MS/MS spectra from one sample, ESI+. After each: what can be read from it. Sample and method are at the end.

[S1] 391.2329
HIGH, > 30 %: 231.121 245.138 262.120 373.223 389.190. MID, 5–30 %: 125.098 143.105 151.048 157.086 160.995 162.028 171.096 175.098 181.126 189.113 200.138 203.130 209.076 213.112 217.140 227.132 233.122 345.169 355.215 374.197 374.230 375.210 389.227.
Tentative composition C19H35O8+. This scan alone may not settle the call. tR 226 s.

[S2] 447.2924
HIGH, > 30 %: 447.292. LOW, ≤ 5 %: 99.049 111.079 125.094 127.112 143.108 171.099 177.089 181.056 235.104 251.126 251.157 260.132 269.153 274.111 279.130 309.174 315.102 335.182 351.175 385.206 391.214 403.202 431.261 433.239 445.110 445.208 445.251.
Tentative composition C21H44NaO8+. Another ion of the same compound would help confirm this. tR 232 s.

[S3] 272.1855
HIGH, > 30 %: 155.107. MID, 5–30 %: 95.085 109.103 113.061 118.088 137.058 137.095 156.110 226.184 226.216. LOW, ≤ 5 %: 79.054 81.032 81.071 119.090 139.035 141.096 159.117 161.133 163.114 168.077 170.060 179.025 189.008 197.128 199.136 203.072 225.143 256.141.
Tentative composition C14H26NO4+. Likely class: Carboxylic acids and derivatives. tR 235 s.
Peak assignments: m/z 95.085 C7H11+ (loss of C7H15NO4); m/z 137.095 C9H13O+ (loss of C5H13NO3); m/z 155.107 C9H15O2+ (loss of C5H11NO2)

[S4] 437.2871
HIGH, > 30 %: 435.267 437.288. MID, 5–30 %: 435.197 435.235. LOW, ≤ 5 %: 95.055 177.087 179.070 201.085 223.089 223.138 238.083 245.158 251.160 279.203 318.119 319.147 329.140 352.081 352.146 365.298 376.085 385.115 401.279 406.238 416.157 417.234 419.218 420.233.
Tentative composition C25H41O6+. This scan alone may not settle the call. tR 229 s.

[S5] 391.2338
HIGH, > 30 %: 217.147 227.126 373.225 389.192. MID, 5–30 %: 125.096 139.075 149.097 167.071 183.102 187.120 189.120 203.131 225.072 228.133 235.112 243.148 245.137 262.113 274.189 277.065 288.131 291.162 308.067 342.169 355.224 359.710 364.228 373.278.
Tentative composition C19H35O8+. This scan alone may not settle the call. tR 228 s.

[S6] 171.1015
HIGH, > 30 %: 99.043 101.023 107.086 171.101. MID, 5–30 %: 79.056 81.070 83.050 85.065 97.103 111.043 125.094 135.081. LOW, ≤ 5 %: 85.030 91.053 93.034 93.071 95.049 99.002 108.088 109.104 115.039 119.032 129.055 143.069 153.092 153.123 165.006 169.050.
Ion C9H15O3+, likely [M+H]+ of C9H14O3; structure open. This scan alone may not settle the call. tR 233 s.
Peak assignments: m/z 81.070 C6H9+ (loss of C3H6O3); m/z 85.065 C5H9O+ (loss of C4H6O2); m/z 91.053 C7H7+ (loss of C2H8O3); m/z 93.034 C6H5O+ (loss of C3H10O2); m/z 93.071 C7H9+ (loss of C2H6O3); m/z 95.049 C6H7O+ (loss of C3H8O2); m/z 101.023 C4H5O3+ (loss of C5H10); m/z 107.086 C8H11+ (loss of CH2O2 + H2O); m/z 111.043 C6H7O2+ (loss of C3H8O); m/z 115.039 C5H7O3+ (loss of C4H8); m/z 129.055 C6H9O3+ (loss of C3H6); m/z 171.101 precursor

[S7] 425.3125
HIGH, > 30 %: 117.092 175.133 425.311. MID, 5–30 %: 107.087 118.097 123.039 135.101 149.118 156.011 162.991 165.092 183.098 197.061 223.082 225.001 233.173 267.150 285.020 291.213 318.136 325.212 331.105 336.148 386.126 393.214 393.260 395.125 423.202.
Composition C21H45O8+; not identified further. This scan alone may not settle the call. tR 233 s.

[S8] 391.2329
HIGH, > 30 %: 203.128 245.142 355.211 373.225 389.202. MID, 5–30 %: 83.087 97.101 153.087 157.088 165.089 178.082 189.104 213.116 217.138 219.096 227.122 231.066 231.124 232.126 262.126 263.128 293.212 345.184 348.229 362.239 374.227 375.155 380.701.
Tentative composition C19H35O8+. This scan alone may not settle the call. tR 227 s.

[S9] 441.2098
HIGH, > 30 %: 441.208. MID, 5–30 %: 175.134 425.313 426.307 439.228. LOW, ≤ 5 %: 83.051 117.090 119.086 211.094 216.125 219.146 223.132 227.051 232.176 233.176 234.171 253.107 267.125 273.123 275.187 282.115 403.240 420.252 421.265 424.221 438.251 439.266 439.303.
Tentative composition C20H34NaO9+. Another ion of the same compound would help confirm this. tR 235 s.

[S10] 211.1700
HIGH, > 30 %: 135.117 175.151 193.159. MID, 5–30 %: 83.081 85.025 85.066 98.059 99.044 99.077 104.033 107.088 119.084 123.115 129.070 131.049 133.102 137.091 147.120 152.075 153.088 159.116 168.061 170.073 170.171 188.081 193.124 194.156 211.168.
Tentative composition C13H23O2+. tR 224 s.

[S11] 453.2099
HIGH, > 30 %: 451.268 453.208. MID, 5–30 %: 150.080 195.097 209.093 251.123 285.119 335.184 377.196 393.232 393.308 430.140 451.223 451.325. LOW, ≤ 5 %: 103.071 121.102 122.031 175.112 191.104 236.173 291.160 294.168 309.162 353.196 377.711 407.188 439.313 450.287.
Tentative composition C21H34NaO9+. Another ion of the same compound would help confirm this. tR 237 s.

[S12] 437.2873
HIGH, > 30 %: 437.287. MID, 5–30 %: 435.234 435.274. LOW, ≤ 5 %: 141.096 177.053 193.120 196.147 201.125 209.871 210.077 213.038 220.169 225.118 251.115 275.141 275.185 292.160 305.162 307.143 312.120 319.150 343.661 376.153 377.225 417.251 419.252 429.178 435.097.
Tentative composition C25H41O6+. This scan alone may not settle the call. tR 228 s.

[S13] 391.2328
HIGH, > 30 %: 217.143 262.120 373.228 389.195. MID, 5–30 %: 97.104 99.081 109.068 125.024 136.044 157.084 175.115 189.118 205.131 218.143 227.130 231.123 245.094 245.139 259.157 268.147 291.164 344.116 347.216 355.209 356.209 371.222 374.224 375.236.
Tentative composition C19H35O8+. This scan alone may not settle the call. tR 225 s.

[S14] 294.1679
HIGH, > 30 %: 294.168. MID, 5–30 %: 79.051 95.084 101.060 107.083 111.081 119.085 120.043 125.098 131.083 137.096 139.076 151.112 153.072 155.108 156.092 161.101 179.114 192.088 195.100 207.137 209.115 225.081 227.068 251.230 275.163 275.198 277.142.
Tentative composition C14H25NNaO4+. This scan alone may not settle the call. tR 236 s.

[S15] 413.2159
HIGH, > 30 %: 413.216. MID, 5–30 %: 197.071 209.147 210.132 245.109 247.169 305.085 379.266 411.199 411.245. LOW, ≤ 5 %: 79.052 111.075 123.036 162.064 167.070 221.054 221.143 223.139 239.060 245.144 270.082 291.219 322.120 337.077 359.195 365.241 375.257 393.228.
Tentative composition C21H33O8+. This scan alone may not settle the call. tR 225 s.

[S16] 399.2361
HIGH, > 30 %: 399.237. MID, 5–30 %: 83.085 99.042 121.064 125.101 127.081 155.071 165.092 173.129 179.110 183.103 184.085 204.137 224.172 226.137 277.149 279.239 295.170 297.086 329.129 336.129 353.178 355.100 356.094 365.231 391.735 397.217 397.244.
Tentative composition C21H35O7+. This scan alone may not settle the call. tR 230 s.

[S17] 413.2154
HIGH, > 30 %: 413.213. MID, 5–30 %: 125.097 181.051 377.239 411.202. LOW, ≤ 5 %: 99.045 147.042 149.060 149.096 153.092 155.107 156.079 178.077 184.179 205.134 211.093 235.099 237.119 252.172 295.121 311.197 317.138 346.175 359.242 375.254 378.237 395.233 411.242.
Neutral losses: HCl to 377.239. Small ions: 155.107 C9H15O2+, 149.096 C10H13O+. No formula scored well. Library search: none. tR 226 s.

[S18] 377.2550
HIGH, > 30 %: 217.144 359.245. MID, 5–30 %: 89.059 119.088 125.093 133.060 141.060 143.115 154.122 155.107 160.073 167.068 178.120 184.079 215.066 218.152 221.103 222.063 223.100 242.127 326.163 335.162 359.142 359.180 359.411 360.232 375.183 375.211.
Tentative composition C19H37O7+. This scan alone may not settle the call. tR 228 s.

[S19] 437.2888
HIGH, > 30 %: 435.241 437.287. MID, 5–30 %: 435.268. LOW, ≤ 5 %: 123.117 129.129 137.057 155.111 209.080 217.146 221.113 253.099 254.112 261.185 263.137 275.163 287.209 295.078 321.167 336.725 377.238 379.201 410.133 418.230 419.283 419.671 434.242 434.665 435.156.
Tentative composition C25H41O6+. This scan alone may not settle the call. tR 228 s.
